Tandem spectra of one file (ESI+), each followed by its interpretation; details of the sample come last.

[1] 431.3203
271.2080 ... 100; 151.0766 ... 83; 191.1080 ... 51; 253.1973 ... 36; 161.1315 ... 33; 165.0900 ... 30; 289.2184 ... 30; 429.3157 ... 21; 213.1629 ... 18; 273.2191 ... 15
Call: C27H43O4+; most likely C27H42O4 as [M+H]+. No structure assigned. (p = 0.84). Elutes at 619 s.
Assigned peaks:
  m/z 151.0766 C9H11O2+
  m/z 191.1080 C12H15O2+
  m/z 253.1973 C19H25+
  m/z 271.2080 C19H27O+
  m/z 289.2184 C19H29O2+
Possible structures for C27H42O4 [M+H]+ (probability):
  0.12 1beta-Hydroxycrabbogenin, C=C1CCC2(OC1)OC1CC3C4CCC5CC(O)CC(O)C5(C)C4CCC3(C)C1C2C
  0.05 CC1C2C(CC3C4CCC5CC(O)CCC5(C)C4C=CC32C)OC12CCC(C)(O)CO2
  0.04 Nuatigenin, CC1C2C(CC3C4CC=C5CC(O)CCC5(C)C4CCC32C)OC12CCC(C)(CO)O2
  0.79 not listed

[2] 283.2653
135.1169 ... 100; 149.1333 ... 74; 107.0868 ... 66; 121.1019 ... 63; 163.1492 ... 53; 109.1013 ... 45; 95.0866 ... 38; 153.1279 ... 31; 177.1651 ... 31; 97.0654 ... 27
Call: C18H35O2+; most likely C18H34O2 as [M+H]+. No structure assigned. Class: Fatty Acyls. (p = 0.86). Elutes at 621 s.
Assigned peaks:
  m/z 95.0866 C7H11+
  m/z 97.0654 C6H9O+
  m/z 107.0868 C8H11+
  m/z 109.1013 C8H13+
  m/z 121.1019 C9H13+
  m/z 135.1169 C10H15+
  m/z 149.1333 C11H17+
  m/z 153.1279 C10H17O+

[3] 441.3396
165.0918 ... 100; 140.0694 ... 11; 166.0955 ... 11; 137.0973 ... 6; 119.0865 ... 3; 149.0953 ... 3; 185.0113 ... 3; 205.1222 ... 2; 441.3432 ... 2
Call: Best ion formula, uncertain: C29H45O3+. (p = 0.60). Elutes at 622 s.
Assigned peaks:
  m/z 137.0973 C9H13O+
  m/z 165.0918 C10H13O2+
  m/z 441.3432 precursor
Possible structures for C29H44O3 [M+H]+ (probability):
  0.42 13'-hydroxy-alpha-tocotrienol, CC(=CCCC(C)=CCCC(C)=CCCC1(C)CCc2c(C)c(O)c(C)c(C)c2O1)CO
  0.58 not listed

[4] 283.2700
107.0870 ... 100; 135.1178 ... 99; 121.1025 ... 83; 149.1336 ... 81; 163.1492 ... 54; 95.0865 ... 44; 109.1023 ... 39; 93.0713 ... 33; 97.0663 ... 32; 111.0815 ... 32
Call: No formula scored well. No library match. Elutes at 622 s.

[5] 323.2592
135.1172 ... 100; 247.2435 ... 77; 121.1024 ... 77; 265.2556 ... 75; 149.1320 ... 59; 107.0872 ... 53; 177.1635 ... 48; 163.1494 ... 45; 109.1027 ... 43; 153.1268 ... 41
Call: Best ion formula, uncertain: C20H35O3+. This scan alone may not settle the call. Elutes at 624 s.

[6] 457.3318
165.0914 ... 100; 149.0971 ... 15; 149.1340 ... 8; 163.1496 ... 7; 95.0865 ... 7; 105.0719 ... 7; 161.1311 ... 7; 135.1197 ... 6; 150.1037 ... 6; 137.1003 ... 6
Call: Best ion formula, uncertain: C29H45O4+. This scan alone may not settle the call. (p = 0.68). Elutes at 629 s.
Assigned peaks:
  m/z 95.0865 C7H11+
  m/z 149.0971 C10H13O+
  m/z 149.1340 C11H17+
  m/z 163.1496 C12H19+
  m/z 165.0914 C10H13O2+

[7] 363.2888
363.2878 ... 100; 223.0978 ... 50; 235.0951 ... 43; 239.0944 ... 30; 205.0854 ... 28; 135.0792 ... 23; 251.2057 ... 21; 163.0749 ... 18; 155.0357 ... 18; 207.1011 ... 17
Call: Best ion formula, uncertain: C21H40NaO3+. Another ion of the same compound would help confirm this. Much of the strong signal is not assigned to this ion. Elutes at 632 s.

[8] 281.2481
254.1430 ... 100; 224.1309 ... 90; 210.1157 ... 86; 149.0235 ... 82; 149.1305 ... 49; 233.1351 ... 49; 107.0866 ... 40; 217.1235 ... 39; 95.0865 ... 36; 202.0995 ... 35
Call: Best ion formula, uncertain: C18H33O2+. This scan alone may not settle the call. Much of the strong signal is not assigned to this ion. Elutes at 636 s.

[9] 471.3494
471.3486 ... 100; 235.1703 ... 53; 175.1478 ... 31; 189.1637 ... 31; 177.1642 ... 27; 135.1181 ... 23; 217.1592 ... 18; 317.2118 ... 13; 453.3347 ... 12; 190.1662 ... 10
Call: Likely enoxolone, CC1(C(=O)O)CCC2(C)CCC3(C)C(=CC(=O)C4C5(C)CCC(O)C(C)(C)C5CCC43C)C2C1 or a close isomer (C30H46O4, [M+H]+). Class: Prenol lipids. (p = 0.77). Elutes at 637 s.
Assigned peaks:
  m/z 135.1181 C10H15+
  m/z 175.1478 C13H19+
  m/z 177.1642 C13H21+
  m/z 189.1637 C14H21+
  m/z 217.1592 C15H21O+
  m/z 235.1703 C15H23O2+
  m/z 317.2118 C20H29O3+
  m/z 471.3486 precursor
Possible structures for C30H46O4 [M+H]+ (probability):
  0.42 enoxolone, CC1(C(=O)O)CCC2(C)CCC3(C)C(=CC(=O)C4C5(C)CCC(O)C(C)(C)C5CCC43C)C2C1
  0.58 not listed

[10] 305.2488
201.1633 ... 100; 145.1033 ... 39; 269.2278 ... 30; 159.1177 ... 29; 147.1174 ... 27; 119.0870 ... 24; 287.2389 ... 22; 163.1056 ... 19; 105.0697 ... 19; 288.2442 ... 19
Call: Ion formula C20H33O2+; adduct and structure open. Elutes at 639 s.

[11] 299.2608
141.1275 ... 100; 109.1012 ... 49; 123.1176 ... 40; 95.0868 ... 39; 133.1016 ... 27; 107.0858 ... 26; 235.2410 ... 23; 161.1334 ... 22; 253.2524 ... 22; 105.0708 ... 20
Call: Best ion formula, uncertain: C18H35O3+. Class: Fatty Acyls. (p = 0.90). Elutes at 643 s.
Assigned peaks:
  m/z 95.0868 C7H11+
  m/z 105.0708 C8H9+
  m/z 107.0858 C8H11+
  m/z 109.1012 C8H13+
  m/z 123.1176 C9H15+
  m/z 133.1016 C10H13+
  m/z 141.1275 C9H17O+
  m/z 161.1334 C12H17+
  m/z 253.2524 C17H33O+ (CH2O2 lost)

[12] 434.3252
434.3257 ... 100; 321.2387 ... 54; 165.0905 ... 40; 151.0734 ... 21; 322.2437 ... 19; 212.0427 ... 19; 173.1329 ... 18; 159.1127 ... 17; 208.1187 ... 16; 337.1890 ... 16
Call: By mass alone: 173.1329 C13H17+. No formula scored well. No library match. Elutes at 652 s.

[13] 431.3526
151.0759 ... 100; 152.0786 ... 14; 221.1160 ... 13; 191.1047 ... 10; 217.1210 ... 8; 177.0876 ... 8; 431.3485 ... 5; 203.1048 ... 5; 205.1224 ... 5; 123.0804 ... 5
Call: Best ion formula, uncertain: C28H47O3+. This scan alone may not settle the call. (p = 0.85). Elutes at 654 s.
Assigned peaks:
  m/z 123.0804 C8H11O+
  m/z 151.0759 C9H11O2+
  m/z 205.1224 C13H17O2+

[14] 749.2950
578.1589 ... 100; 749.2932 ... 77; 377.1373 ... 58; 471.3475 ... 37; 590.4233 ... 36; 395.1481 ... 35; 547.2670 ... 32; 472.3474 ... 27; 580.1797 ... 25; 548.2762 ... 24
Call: Best ion formula, uncertain: C42H46NaO11+. This scan alone may not settle the call. Elutes at 656 s.

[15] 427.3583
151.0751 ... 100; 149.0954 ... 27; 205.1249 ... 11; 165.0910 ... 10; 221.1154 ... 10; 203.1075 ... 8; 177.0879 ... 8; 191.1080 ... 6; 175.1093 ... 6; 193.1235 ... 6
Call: Best ion formula, uncertain: C29H47O2+. (p = 0.59). Elutes at 657 s.
Assigned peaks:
  m/z 151.0751 C9H11O2+
  m/z 165.0910 C10H13O2+
  m/z 191.1080 C12H15O2+
  m/z 193.1235 C12H17O2+
  m/z 203.1075 C13H15O2+
Possible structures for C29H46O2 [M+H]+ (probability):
  0.39 CCCCCC=CCC=CCCCCCCCC1(C)CCc2cc(O)c(C)c(C)c2O1
  0.61 not listed

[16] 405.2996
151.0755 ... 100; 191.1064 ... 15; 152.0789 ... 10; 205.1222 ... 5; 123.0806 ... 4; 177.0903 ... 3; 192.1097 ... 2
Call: Likely 11'-Carboxy-gamma-chromanol, Cc1c(O)cc2c(c1C)OC(C)(CCCC(C)CCCC(C)CCC(=O)O)CC2 or a close isomer (C25H40O4, [M+H]+). Class: Prenol lipids. (p = 0.71). Elutes at 669 s.
Assigned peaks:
  m/z 151.0755 C9H11O2+
  m/z 191.1064 C12H15O2+
  m/z 205.1222 C13H17O2+
Possible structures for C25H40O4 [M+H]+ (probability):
  0.71 11'-Carboxy-gamma-chromanol, Cc1c(O)cc2c(c1C)OC(C)(CCCC(C)CCCC(C)CCC(=O)O)CC2
  0.29 not listed

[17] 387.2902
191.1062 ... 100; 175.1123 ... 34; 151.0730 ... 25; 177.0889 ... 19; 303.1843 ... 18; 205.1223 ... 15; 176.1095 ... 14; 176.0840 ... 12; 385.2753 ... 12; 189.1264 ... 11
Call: Best ion formula, uncertain: C25H39O3+. This scan alone may not settle the call. (p = 0.80). Elutes at 670 s.
Assigned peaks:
  m/z 175.1123 C12H15O+
  m/z 176.0840 C11H12O2+•
  m/z 191.1062 C12H15O2+
  m/z 205.1223 C13H17O2+
Possible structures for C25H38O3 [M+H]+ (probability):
  0.28 Dexanabinol, CCCCCCC(C)(C)c1cc(O)c2c(c1)OC(C)(C)C1CC=C(CO)CC21
  0.06 6-epi-ophiobolin C, CC(C)=CCCC(C)C1CCC2(C)CC3C(C(=O)CC3(C)O)C(C=O)=CCC12
  0.03 CCCCCCC(C)(C)c1cc(O)c2c(c1)OC(C)(C)C1CCC(CO)=CC21
  0.63 not listed

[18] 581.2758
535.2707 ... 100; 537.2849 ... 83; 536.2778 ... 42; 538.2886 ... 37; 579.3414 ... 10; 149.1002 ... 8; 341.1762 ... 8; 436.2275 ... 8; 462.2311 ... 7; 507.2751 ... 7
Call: C34H37N4O5+; most likely C34H36N4O5 as [M+H]+. No structure assigned. Class: Tetrapyrroles and derivatives. (p = 0.88). Elutes at 671 s.
Assigned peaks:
  m/z 462.2311 C28H32NO5+
  m/z 535.2707 C33H35N4O3+ (CH2O2 lost)
  m/z 536.2778 C33H36N4O3+•
  m/z 537.2849 C33H37N4O3+ (CO2 lost)
Possible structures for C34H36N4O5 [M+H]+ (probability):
  0.44 C=Cc1c2[nH]c(c1C)C=C1NC(=C3c4[nH]c(c(C)c4C(=O)C3C(=O)O)C=c3[nH]c(c(C)c3CC)=C2)C(CCC(=O)O)C1C
  0.08 C=Cc1c(C)c2cc3nc(c(CC(=O)O)c4[nH]c(cc5nc(cc1[nH]2)C(C)=C5CC)c(C)c4C(=O)O)C(CCC=O)C3C
  0.08 CCC1=C(C)c2cc3nc(cc4[nH]c(c5c6[nH]c(cc1n2)c(C)c6C(=O)OC5=O)C(CCC(=O)O)C4C)C(C)=C3C(C)C
  0.40 not listed

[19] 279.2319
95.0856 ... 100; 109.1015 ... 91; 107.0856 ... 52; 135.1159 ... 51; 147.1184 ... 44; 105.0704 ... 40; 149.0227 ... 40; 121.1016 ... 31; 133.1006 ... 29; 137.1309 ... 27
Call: A weak lead: FA 18:3, C18H30O2, [M+H]+. (p = 0.52). Elutes at 675 s.
Assigned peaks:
  m/z 95.0856 C7H11+
  m/z 105.0704 C8H9+
  m/z 107.0856 C8H11+
  m/z 109.1015 C8H13+
  m/z 121.1016 C9H13+
  m/z 147.1184 C11H15+

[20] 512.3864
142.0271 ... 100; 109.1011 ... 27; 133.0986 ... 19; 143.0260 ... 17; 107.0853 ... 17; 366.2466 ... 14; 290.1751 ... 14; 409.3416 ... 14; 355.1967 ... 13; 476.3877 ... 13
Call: Best ion formula, uncertain: C29H55NO4P+. This scan alone may not settle the call. Elutes at 683 s.

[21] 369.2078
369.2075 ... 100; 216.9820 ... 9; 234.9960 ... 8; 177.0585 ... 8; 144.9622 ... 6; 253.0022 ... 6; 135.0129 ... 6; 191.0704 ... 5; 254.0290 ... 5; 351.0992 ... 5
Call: Best ion formula, uncertain: C18H34NaO4S+. Another ion of the same compound would help confirm this. Elutes at 691 s.

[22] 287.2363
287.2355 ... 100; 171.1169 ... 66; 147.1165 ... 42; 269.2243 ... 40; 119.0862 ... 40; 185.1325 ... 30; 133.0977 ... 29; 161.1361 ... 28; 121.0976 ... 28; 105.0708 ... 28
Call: Mass differences fit H2O to 269.2243. By mass alone: 171.1169 C13H15+, 119.0862 C9H11+, 105.0708 C8H9+. Tentative formulas, best first: C15H31N2O3+ 0.28. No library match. Elutes at 694 s.

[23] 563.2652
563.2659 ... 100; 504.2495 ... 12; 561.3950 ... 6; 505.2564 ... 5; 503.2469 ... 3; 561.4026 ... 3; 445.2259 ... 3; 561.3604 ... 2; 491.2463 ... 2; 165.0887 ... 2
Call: Best ion formula, uncertain: C31H40NaO8+. Elutes at 697 s.

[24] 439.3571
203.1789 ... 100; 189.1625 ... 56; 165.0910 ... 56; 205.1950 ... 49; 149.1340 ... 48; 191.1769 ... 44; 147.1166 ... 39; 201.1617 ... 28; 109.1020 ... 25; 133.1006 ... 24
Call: Best ion formula, uncertain: C30H47O2+. This scan alone may not settle the call. Elutes at 699 s.

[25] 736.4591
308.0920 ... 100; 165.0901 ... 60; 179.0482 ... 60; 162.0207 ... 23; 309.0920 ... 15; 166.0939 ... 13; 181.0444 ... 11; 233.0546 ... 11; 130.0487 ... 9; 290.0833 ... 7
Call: C39H66N3O8S+; most likely C39H65N3O8S as [M+H]+. No structure assigned. (p = 0.86). Elutes at 711 s.
Assigned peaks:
  m/z 165.0901 C8H11N3O+•
  m/z 181.0444 C8H9N2OS+
  m/z 233.0546 C8H11NO7+•

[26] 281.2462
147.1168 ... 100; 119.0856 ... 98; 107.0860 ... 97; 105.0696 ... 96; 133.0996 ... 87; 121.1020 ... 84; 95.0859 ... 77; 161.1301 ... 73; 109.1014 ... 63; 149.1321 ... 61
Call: By mass alone: 109.1014 C8H13+, 107.0860 C8H11+, 95.0859 C7H11+. No formula scored well. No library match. Elutes at 717 s.

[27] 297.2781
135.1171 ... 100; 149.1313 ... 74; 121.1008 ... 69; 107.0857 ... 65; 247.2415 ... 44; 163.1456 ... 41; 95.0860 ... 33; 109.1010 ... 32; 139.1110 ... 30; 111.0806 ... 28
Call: By mass alone: 109.1010 C8H13+, 95.0860 C7H11+. No formula scored well. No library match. Elutes at 721 s.

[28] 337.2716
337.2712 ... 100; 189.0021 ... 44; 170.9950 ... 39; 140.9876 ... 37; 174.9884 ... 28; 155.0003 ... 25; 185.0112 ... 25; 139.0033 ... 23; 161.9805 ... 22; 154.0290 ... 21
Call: Best ion formula, uncertain: C19H38NaO3+. Another ion of the same compound would help confirm this. Much of the strong signal is not assigned to this ion. Elutes at 723 s.

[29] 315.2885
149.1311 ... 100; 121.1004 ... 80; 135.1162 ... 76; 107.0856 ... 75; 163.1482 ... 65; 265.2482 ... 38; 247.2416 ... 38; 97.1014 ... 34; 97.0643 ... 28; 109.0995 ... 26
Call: By mass alone: 107.0856 C8H11+, 97.1014 C7H13+. No formula scored well. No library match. Elutes at 724 s.

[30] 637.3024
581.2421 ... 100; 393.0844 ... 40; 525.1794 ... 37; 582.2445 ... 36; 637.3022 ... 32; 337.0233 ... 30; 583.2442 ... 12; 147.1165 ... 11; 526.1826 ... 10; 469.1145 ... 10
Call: No formula scored well. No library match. Elutes at 737 s.

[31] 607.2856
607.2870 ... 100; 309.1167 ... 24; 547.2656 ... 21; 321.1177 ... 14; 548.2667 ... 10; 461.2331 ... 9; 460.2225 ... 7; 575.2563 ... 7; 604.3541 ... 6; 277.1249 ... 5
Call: Mass differences fit CH4O to 575.2563. No formula scored well. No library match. Elutes at 795 s.

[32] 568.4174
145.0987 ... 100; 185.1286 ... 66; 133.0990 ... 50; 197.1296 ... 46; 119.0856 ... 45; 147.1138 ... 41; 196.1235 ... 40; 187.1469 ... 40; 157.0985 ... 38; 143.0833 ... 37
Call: By mass alone: 119.0856 C9H11+. No formula scored well. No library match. Elutes at 810 s.

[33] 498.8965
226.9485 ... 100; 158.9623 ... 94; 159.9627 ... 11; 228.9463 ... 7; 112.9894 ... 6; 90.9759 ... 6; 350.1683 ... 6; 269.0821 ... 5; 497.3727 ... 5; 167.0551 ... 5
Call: Reads as inorganic or metal-containing ion. (p = 0.80). Elutes at 970 s.

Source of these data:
Sample origin: Homo sapiens
Instrument: maXis
Study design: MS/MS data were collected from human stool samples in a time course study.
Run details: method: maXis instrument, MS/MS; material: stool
Project: Human Stool Study from Human Stool
